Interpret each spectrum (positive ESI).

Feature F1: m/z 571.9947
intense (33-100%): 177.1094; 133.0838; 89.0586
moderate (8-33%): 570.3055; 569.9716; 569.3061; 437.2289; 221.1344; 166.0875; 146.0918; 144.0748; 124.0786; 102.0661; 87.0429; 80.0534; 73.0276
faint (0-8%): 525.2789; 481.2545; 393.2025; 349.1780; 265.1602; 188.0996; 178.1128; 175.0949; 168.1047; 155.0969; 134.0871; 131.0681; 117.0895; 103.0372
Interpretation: By mass alone: 144.0748 C5H10N3O2+, 89.0586 C4H9O2+, 87.0429 C4H7O2+, 73.0276 C3H5O2+. Commonly read as 89.0586 (polyethylene glycol unit), though other structures fit. Observed at 4.9 min.

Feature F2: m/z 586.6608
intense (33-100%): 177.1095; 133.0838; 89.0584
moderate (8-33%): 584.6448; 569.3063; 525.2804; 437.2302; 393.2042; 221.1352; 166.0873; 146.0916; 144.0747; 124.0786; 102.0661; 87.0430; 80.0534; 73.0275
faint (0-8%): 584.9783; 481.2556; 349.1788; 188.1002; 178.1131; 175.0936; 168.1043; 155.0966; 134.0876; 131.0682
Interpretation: By mass alone: 144.0747 C5H10N3O2+, 89.0584 C4H9O2+, 87.0430 C4H7O2+, 73.0275 C3H5O2+. Commonly read as 89.0584 (polyethylene glycol unit), though other structures fit. Observed at 4.9 min.

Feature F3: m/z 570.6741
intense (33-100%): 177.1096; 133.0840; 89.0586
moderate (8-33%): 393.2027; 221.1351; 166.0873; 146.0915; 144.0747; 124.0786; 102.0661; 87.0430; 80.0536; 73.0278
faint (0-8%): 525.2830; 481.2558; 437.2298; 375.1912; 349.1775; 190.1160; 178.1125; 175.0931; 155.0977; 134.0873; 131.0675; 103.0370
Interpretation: By mass alone: 144.0747 C5H10N3O2+, 89.0586 C4H9O2+, 87.0430 C4H7O2+, 73.0278 C3H5O2+. Commonly read as 89.0586 (polyethylene glycol unit), though other structures fit. Observed at 4.9 min.

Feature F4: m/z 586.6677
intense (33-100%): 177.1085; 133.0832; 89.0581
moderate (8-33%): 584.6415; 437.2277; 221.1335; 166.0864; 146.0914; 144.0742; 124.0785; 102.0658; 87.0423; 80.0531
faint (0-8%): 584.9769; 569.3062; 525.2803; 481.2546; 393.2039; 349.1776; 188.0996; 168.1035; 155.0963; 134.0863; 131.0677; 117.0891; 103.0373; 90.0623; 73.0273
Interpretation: By mass alone: 89.0581 C4H9O2+, 87.0423 C4H7O2+, 73.0273 C3H5O2+. Commonly read as 89.0581 (polyethylene glycol unit), though other structures fit. Observed at 5.0 min.

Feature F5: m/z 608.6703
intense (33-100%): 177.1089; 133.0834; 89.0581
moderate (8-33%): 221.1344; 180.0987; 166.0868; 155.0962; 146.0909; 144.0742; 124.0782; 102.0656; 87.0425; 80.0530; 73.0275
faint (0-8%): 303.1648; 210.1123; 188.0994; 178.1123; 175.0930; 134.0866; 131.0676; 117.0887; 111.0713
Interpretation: By mass alone: 89.0581 C4H9O2+, 87.0425 C4H7O2+, 73.0275 C3H5O2+. Commonly read as 89.0581 (polyethylene glycol unit), though other structures fit. Observed at 5.0 min.

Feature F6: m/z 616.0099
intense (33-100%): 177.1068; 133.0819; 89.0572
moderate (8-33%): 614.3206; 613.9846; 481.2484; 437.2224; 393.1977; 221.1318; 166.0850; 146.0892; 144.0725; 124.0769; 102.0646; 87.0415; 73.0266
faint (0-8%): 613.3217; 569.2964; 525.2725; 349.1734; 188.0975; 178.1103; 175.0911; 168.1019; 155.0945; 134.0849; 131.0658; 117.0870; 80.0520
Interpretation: By mass alone: 102.0646 C3H8N3O+, 73.0266 C3H5O2+. Observed at 5.0 min.

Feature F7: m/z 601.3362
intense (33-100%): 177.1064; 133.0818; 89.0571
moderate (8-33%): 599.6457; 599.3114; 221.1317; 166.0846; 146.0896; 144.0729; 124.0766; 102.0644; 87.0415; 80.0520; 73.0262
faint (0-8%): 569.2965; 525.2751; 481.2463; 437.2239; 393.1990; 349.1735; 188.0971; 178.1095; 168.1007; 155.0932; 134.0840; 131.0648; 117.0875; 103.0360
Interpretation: By mass alone: 124.0766 C7H10NO+, 102.0644 C3H8N3O+. Observed at 5.0 min.

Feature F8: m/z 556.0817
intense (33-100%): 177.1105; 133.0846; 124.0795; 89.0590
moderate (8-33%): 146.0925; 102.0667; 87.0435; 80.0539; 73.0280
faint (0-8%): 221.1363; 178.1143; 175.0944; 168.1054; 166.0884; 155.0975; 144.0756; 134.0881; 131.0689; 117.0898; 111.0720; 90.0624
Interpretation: By mass alone: 89.0590 C4H9O2+, 87.0435 C4H7O2+, 73.0280 C3H5O2+. Commonly read as 89.0590 (polyethylene glycol unit), though other structures fit. Observed at 5.1 min.

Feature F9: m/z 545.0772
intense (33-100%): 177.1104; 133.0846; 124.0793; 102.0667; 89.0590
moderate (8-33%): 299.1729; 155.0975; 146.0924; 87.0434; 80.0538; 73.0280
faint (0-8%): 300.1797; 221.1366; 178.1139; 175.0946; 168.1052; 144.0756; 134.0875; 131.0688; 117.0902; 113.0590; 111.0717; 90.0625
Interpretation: By mass alone: 89.0590 C4H9O2+, 87.0434 C4H7O2+, 73.0280 C3H5O2+. Commonly read as 89.0590 (polyethylene glycol unit), though other structures fit. Observed at 5.1 min.

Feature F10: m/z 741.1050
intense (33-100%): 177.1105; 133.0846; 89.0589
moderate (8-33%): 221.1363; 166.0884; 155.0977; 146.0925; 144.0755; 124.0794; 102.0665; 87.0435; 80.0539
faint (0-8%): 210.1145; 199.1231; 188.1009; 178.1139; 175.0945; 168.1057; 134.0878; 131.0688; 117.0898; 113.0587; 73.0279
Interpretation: By mass alone: 89.0589 C4H9O2+, 87.0435 C4H7O2+, 73.0279 C3H5O2+. Commonly read as 89.0589 (polyethylene glycol unit), though other structures fit. Observed at 5.1 min.

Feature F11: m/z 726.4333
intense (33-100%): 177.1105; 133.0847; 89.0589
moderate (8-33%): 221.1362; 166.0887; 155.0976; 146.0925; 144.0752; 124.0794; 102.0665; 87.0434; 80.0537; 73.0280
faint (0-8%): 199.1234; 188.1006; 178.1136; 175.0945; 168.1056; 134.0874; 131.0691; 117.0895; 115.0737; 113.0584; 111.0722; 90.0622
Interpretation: By mass alone: 89.0589 C4H9O2+, 87.0434 C4H7O2+, 73.0280 C3H5O2+. Commonly read as 89.0589 (polyethylene glycol unit), though other structures fit. Observed at 5.1 min.

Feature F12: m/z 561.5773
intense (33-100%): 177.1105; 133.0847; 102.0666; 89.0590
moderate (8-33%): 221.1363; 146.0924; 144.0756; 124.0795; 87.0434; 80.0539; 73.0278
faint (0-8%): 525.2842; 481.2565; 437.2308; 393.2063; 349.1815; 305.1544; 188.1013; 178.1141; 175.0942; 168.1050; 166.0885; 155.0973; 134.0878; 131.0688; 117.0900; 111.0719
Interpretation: By mass alone: 89.0590 C4H9O2+, 87.0434 C4H7O2+, 73.0278 C3H5O2+. Commonly read as 89.0590 (polyethylene glycol unit), though other structures fit. Observed at 5.2 min.

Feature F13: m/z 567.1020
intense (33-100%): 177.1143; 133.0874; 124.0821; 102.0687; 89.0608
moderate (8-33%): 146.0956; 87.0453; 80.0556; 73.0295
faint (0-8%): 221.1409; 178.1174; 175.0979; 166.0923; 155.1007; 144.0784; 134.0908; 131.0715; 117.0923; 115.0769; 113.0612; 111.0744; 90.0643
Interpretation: By mass alone: 89.0608 C4H9O2+, 73.0295 C3H5O2+. Commonly read as 89.0608 (polyethylene glycol unit), though other structures fit. Observed at 5.2 min.

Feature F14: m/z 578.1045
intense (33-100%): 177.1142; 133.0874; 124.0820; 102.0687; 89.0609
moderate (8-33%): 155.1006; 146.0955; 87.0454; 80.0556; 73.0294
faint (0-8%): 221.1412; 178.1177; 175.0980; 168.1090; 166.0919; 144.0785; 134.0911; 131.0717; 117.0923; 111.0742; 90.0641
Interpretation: By mass alone: 89.0609 C4H9O2+, 73.0294 C3H5O2+. Commonly read as 89.0609 (polyethylene glycol unit), though other structures fit. Observed at 5.2 min.

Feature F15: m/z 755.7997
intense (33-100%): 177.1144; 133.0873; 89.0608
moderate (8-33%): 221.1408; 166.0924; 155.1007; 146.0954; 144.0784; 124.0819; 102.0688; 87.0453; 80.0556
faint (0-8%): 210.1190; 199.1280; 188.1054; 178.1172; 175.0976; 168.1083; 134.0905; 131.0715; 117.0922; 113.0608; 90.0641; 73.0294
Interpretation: By mass alone: 89.0608 C4H9O2+, 73.0294 C3H5O2+. Commonly read as 89.0608 (polyethylene glycol unit), though other structures fit. Observed at 5.2 min.

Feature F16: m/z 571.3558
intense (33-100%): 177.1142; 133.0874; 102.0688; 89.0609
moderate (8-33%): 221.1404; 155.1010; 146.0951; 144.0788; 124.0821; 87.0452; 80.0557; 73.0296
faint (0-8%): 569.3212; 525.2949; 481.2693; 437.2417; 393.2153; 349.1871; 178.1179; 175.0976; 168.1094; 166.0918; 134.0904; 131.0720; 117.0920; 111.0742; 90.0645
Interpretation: By mass alone: 89.0609 C4H9O2+, 87.0452 C4H7O2+, 73.0296 C3H5O2+. Commonly read as 89.0609 (polyethylene glycol unit), though other structures fit. Observed at 5.2 min.

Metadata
Source: Homo sapiens
Acquired on: maXis
Method: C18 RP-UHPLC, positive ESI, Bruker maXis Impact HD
Material: feces (swab extract)
Extract: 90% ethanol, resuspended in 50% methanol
Study: feeding study
MassIVE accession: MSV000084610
